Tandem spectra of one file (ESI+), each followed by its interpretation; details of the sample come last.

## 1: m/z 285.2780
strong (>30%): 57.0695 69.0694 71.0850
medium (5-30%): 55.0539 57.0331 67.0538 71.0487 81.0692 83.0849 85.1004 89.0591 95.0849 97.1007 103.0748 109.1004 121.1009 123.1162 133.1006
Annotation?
[M+H]+ of C18H36O2; probably stearic acid, CCCCCCCCCCCCCCCCCC(=O)O or a near isomer. tR 14.3 min.
Peak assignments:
55.0539: C4H7+
57.0331: C3H5O+
57.0695: C4H9+
67.0538: C5H7+
69.0694: C5H9+
71.0487: C4H7O+
71.0850: C5H11+
81.0692: C6H9+
83.0849: C6H11+
85.1004: C6H13+
95.0849: C7H11+
97.1007: C7H13+
103.0748: C5H11O2+
109.1004: C8H13+
121.1009: C9H13+
123.1162: C9H15+
Possible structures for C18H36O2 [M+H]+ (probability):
29% stearic acid, CCCCCCCCCCCCCCCCCC(=O)O
6% ethyl hexadecanoate, CCCCCCCCCCCCCCCC(=O)OCC
65% none of these

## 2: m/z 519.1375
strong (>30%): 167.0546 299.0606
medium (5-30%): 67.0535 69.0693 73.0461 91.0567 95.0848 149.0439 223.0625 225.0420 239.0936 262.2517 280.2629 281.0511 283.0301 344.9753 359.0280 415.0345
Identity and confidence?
Low-mass fragments fit 149.0439 C5H9O5+, 95.0848 C7H11+, 69.0693 C5H9+, 67.0535 C5H7+. Formula: undetermined. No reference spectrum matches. tR 14.3 min.

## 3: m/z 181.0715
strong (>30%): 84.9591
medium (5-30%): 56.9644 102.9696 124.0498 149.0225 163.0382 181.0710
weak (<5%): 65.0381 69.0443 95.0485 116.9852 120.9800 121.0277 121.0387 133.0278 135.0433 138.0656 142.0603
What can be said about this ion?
Ion formula probably C7H9N4O2+. A better scan would help confirm this. Much of the strong signal is not assigned to this ion. tR 14.3 min.

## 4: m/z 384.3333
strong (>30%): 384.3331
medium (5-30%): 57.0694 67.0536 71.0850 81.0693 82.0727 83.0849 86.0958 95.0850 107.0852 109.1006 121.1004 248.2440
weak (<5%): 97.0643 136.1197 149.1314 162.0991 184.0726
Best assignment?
Low-mass fragments fit 149.1314 C11H17+, 121.1004 C9H13+, 109.1006 C8H13+, 107.0852 C8H11+, 97.0643 C6H9O+, 95.0850 C7H11+, 86.0958 C5H12N+, 83.0849 C6H11+, 81.0693 C6H9+, 71.0850 C5H11+, 67.0536 C5H7+, 57.0694 C4H9+. Formula: undetermined. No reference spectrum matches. tR 14.4 min.

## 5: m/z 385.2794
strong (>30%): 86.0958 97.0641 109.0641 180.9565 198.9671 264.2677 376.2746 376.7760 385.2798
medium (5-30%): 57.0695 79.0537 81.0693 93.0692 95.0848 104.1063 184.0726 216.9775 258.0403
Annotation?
Low-mass fragments fit 109.0641 C7H9O+, 104.1063 C5H14NO+, 97.0641 C6H9O+, 95.0848 C7H11+, 93.0692 C7H9+, 86.0958 C5H12N+, 81.0693 C6H9+, 79.0537 C6H7+, 57.0695 C4H9+. Often a marker: 104.1063 (choline); isomers are possible. Formula: undetermined. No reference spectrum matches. tR 14.4 min.

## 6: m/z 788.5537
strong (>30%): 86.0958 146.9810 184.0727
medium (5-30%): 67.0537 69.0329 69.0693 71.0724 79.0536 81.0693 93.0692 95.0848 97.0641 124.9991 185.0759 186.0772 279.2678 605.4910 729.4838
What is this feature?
Ion formula probably C44H80NNaO7P+. Likely class: Glycerophospholipids. tR 14.4 min.
Peak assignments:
67.0537: C5H7+
69.0329: C4H5O+
69.0693: C5H9+
79.0536: C6H7+
81.0693: C6H9+
86.0958: C5H12N+
93.0692: C7H9+
95.0848: C7H11+
97.0641: C6H9O+
146.9810: C2H5NaO4P+

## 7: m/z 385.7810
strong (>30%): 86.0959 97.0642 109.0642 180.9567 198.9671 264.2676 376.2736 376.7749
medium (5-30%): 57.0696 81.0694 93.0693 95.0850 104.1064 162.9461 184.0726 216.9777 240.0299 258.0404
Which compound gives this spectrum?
Low-mass fragments fit 109.0642 C7H9O+, 104.1064 C5H14NO+, 97.0642 C6H9O+, 95.0850 C7H11+, 93.0693 C7H9+, 86.0959 C5H12N+, 81.0694 C6H9+, 57.0696 C4H9+. Often a marker: 104.1064 (choline); isomers are possible. Formula: undetermined. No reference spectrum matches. tR 14.4 min.

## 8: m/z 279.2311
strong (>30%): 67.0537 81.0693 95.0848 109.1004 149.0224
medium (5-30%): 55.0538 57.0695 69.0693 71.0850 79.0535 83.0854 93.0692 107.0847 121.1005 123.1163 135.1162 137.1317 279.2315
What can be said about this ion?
A weak lead: FA 18:2;O, C18H32O3, [M+H-H2O]+. tR 14.4 min.
Peak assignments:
55.0538: C4H7+
57.0695: C4H9+
67.0537: C5H7+
69.0693: C5H9+
71.0850: C5H11+
79.0535: C6H7+
81.0693: C6H9+
83.0854: C6H11+
93.0692: C7H9+
95.0848: C7H11+
107.0847: C8H11+
109.1004: C8H13+
121.1005: C9H13+
123.1163: C9H15+
135.1162: C10H15+
137.1317: C10H17+
279.2315: C18H31O2+ (precursor)

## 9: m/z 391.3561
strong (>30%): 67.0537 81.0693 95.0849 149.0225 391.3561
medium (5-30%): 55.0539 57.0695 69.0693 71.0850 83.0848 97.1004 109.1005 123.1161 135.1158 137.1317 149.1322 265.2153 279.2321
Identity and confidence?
Composition C26H47O2+; not identified further. tR 14.4 min.
Peak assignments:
55.0539: C4H7+
57.0695: C4H9+
67.0537: C5H7+
69.0693: C5H9+
71.0850: C5H11+
81.0693: C6H9+
83.0848: C6H11+
95.0849: C7H11+
97.1004: C7H13+
109.1005: C8H13+
123.1161: C9H15+
135.1158: C10H15+
137.1317: C10H17+
149.1322: C11H17+
265.2153: C17H29O2+
391.3561: C26H47O2+ (precursor)

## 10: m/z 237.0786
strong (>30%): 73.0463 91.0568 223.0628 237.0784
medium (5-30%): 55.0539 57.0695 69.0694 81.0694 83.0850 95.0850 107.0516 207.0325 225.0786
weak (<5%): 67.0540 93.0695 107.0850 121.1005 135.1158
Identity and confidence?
Likely siloxane background ion. tR 14.4 min.

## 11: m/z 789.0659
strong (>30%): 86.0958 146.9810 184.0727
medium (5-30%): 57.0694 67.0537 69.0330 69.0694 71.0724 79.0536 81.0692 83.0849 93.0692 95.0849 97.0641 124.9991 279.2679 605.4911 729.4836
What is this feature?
Low-mass fragments fit 97.0641 C6H9O+, 95.0849 C7H11+, 93.0692 C7H9+, 86.0958 C5H12N+, 83.0849 C6H11+, 81.0692 C6H9+, 79.0536 C6H7+, 69.0694 C5H9+, 69.0330 C4H5O+, 67.0537 C5H7+, 57.0694 C4H9+. Formula: undetermined. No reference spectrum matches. tR 14.4 min.

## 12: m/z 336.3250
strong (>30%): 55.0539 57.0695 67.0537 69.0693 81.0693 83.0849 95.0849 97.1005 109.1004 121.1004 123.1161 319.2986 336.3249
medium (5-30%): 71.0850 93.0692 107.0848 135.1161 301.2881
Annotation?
A weak lead: FA 22:2 amide, C22H41NO, [M+H]+. tR 14.4 min.
Peak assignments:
55.0539: C4H7+
57.0695: C4H9+
67.0537: C5H7+
69.0693: C5H9+
71.0850: C5H11+
81.0693: C6H9+
83.0849: C6H11+
93.0692: C7H9+
95.0849: C7H11+
97.1005: C7H13+
107.0848: C8H11+
109.1004: C8H13+
121.1004: C9H13+
123.1161: C9H15+
135.1161: C10H15+
336.3249: C22H42NO+ (precursor)

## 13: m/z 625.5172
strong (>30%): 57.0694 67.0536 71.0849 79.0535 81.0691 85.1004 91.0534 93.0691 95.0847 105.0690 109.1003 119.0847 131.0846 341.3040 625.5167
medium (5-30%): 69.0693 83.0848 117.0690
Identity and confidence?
Ion C41H69O4+, likely [M+H-H2O]+ of C41H70O5; structure open. Likely class: Glycerolipids. tR 14.4 min.
Peak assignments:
57.0694: C4H9+
67.0536: C5H7+
69.0693: C5H9+
71.0849: C5H11+
79.0535: C6H7+
81.0691: C6H9+
83.0848: C6H11+
85.1004: C6H13+
91.0534: C7H7+
93.0691: C7H9+
95.0847: C7H11+
105.0690: C8H9+
109.1003: C8H13+
117.0690: C9H9+
119.0847: C9H11+
131.0846: C10H11+
625.5167: C41H69O4+ (precursor)

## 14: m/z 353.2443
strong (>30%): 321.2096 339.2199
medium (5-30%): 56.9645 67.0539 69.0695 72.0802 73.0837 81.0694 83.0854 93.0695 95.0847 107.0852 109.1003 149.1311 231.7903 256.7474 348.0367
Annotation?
Composition C22H34NaO2+; not identified further. Another ion of the same compound would help confirm this. Much of the strong signal is not assigned to this ion. tR 14.5 min.

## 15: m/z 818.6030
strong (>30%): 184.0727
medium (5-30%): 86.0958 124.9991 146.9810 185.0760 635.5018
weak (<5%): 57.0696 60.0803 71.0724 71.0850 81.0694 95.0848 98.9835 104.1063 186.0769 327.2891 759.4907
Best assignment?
Ion C48H85NO7P+, likely [M+H]+ of C48H84NO7P; structure open. tR 14.5 min.
Peak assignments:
86.0958: C5H12N+
124.9991: C2H6O4P+
184.0727: C5H15NO4P+

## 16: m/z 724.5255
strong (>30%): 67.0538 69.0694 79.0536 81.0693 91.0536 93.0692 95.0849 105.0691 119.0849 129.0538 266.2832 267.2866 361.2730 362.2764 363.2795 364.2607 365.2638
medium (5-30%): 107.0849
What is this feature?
Composition C41H75NO7P+; not identified further. Likely class: Glycerophospholipids. tR 14.5 min.
Peak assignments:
67.0538: C5H7+
69.0694: C5H9+
79.0536: C6H7+
81.0693: C6H9+
91.0536: C7H7+
93.0692: C7H9+
95.0849: C7H11+
105.0691: C8H9+
107.0849: C8H11+
119.0849: C9H11+
129.0538: C6H9O3+
266.2832: C18H36N+
361.2730: C26H35N+•
364.2607: C25H34NO+

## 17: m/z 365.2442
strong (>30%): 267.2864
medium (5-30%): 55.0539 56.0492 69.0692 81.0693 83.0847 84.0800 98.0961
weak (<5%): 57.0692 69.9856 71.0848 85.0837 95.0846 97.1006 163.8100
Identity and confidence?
Low-mass fragments fit 98.0961 C6H12N+, 84.0800 C5H10N+, 83.0847 C6H11+, 81.0693 C6H9+, 69.0692 C5H9+, 56.0492 C3H6N+, 55.0539 C4H7+. Formula: undetermined. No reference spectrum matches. tR 14.5 min.

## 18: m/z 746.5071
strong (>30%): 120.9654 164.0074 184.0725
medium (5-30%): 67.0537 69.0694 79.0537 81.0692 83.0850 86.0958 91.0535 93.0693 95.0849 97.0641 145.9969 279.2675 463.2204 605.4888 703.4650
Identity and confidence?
Ion formula probably C41H74NNaO7P+. Likely class: Glycerophospholipids. tR 14.5 min.
Peak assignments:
67.0537: C5H7+
69.0694: C5H9+
79.0537: C6H7+
81.0692: C6H9+
83.0850: C6H11+
86.0958: C5H12N+
91.0535: C7H7+
93.0693: C7H9+
95.0849: C7H11+
97.0641: C6H9O+
145.9969: C2H6NNaO3P+
164.0074: C2H8NNaO4P+
605.4888: C37H68NO3P+•

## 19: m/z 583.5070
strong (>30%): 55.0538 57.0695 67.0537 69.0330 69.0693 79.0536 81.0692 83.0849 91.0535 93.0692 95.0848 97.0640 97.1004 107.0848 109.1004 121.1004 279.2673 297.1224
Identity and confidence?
Composition C39H67O3+; not identified further. Another ion of the same compound would help confirm this. tR 14.5 min.
Peak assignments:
55.0538: C4H7+
57.0695: C4H9+
67.0537: C5H7+
69.0330: C4H5O+
69.0693: C5H9+
79.0536: C6H7+
81.0692: C6H9+
83.0849: C6H11+
91.0535: C7H7+
93.0692: C7H9+
95.0848: C7H11+
97.0640: C6H9O+
97.1004: C7H13+
107.0848: C8H11+
109.1004: C8H13+
121.1004: C9H13+

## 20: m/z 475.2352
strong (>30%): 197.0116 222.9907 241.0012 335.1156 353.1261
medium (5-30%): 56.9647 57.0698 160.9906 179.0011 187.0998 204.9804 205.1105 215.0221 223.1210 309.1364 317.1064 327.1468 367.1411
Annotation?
Low-mass fragments fit 57.0698 C4H9+. Formula: undetermined. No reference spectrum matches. tR 14.5 min.

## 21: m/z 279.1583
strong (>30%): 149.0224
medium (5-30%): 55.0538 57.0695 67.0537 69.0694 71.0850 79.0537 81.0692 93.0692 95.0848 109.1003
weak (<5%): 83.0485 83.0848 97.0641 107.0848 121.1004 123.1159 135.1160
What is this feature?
Ion C16H23O4+, likely [M+H]+ of C16H22O4; structure open. Likely class: Benzene and substituted derivatives. tR 14.5 min.
Peak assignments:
55.0538: C4H7+
57.0695: C4H9+
67.0537: C5H7+
69.0694: C5H9+
71.0850: C5H11+
79.0537: C6H7+
81.0692: C6H9+
93.0692: C7H9+
95.0848: C7H11+
107.0848: C8H11+
109.1003: C8H13+
121.1004: C9H13+
135.1160: C10H15+
149.0224: C8H5O3+
Possible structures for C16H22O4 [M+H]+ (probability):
30% Dibutyl phthalate, CCCCOC(=O)c1ccccc1C(=O)OCCCC
6% Diisobutyl phthalate, CC(C)COC(=O)c1ccccc1C(=O)OCC(C)C
64% none of these

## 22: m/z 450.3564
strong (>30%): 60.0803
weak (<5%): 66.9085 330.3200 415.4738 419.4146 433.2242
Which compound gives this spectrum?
Ion formula probably C27H48NO4+. tR 14.5 min.
Peak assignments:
60.0803: C3H10N+

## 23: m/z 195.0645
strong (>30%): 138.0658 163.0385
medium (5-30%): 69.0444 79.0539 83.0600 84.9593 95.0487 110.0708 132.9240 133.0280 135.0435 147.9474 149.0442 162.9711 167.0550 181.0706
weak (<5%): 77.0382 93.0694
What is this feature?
Ion C10H11O4+, likely [M+H]+ of C10H10O4; structure open. A better scan would help confirm this. tR 14.5 min.
Peak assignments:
79.0539: C6H7+
93.0694: C7H9+
95.0487: C6H7O+
133.0280: C8H5O2+
135.0435: C8H7O2+
138.0658: C8H10O2+•
163.0385: C9H7O3+
Possible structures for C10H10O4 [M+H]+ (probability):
25% Dimethyl phthalate, COC(=O)c1ccccc1C(=O)OC
75% none of these

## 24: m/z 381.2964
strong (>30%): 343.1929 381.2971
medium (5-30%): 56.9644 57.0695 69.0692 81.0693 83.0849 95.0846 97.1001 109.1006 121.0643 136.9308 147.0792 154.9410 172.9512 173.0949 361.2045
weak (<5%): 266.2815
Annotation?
Composition C21H42NaO4+; not identified further. Another ion of the same compound would help confirm this. tR 14.5 min.

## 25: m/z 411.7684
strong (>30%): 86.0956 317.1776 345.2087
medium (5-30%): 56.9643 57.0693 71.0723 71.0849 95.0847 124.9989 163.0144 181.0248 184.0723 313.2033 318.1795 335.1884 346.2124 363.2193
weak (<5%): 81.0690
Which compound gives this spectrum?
Low-mass fragments fit 95.0847 C7H11+, 86.0956 C5H12N+, 71.0849 C5H11+, 57.0693 C4H9+. Formula: undetermined. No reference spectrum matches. tR 14.5 min.

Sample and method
Sample origin: Homo sapiens
Mass spectrometer: Orbitrap Fusion Lumos
Preparation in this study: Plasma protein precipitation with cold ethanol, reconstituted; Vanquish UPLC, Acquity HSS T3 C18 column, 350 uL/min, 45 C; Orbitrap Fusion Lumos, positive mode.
Method: C18 HSS T3, positive mode
Group: suite 2 material C
Material: plasma (NIST RM 8231 suite)
Extract: cold ethanol protein precipitation
Study: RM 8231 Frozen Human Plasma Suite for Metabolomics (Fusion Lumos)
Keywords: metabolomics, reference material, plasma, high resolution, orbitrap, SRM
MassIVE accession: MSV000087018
